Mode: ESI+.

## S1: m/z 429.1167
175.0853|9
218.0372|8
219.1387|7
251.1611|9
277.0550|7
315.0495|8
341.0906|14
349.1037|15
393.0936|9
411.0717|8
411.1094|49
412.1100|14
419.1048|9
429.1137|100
The ion is C20H22NaO9+. A better scan would help confirm this. RT = 3.2 min

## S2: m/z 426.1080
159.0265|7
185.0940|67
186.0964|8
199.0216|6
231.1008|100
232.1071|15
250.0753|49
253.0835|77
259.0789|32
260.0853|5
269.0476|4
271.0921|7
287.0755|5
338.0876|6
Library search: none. No confident formula. Neutral losses: C6H8O6 to 250.0753. RT = 3.2 min

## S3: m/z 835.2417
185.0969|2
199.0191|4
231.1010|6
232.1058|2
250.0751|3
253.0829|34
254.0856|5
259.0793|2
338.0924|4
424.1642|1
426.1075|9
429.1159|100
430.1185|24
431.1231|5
Best ion formula, uncertain: C40H44NaO18+. RT = 3.2 min.
Assigned peaks: 231.1010 C14H15O3+

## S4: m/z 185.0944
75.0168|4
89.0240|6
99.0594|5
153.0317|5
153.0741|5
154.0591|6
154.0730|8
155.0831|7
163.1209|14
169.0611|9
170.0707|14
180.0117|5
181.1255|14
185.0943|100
The ion is C13H13O+. May be an in-source fragment. RT = 3.2 min

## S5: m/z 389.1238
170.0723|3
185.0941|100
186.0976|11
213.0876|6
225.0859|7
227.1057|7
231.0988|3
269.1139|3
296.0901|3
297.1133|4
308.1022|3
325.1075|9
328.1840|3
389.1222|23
Best ion formula, uncertain: C20H21O8+. RT = 3.2 min.
Assigned peaks: 185.0941 C13H13O+ | 227.1057 C15H15O2+ loss of C5H6O6 | 325.1075 C19H17O5+ loss of CH2O2 + H2O | 389.1222 precursor
Possible structures (probability): Naproxen Glucuronide, COc1ccc2cc(C(C)C(=O)OC3OC(C(=O)O)C(O)C(O)C3O)ccc2c1 as [M+H-H2O]+, p=0.30 | COc1ccc2cc(C(C)C(=O)OCC(O)C3OC(=O)C(O)=C3O)ccc2c1 as [M+H]+, p=0.03 | not listed, p=0.67

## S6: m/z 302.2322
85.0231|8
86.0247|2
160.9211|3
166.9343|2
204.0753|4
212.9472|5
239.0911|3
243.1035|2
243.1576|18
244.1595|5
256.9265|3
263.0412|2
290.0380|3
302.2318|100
Best ion formula, uncertain: C16H32NO4+. A better scan would help confirm this. RT = 3.3 min

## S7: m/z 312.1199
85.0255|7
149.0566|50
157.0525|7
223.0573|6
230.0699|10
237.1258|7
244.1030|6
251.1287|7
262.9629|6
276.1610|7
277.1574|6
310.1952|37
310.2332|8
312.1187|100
Best ion formula, uncertain: C16H19NNaO4+. RT = 3.1 min

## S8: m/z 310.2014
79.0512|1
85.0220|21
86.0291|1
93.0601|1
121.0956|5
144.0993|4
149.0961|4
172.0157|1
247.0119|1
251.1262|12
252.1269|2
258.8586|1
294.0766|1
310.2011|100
The ion is C17H28NO4+. RT = 3.1 min

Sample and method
Source: Homo sapiens
Acquired on: maXis
Material: urine
Clinical group: healthy
Study: DrugMetabolism
